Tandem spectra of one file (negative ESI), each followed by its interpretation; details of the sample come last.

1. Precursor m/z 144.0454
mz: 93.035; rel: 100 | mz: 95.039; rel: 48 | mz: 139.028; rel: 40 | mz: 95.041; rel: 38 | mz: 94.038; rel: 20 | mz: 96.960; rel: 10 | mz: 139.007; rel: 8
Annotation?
Ion formula probably C9H6NO-.

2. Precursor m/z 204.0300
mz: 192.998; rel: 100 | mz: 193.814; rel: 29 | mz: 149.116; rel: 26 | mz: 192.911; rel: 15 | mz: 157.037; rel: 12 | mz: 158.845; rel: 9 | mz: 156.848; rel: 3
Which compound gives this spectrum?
Ion formula probably C10H6NO4-. Some main peaks are unassigned, so the spectrum may be mixed.

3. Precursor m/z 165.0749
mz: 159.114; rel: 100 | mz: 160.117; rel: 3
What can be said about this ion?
Ion formula probably C9H10NO2-. The selected precursor is its M+1 isotope peak.
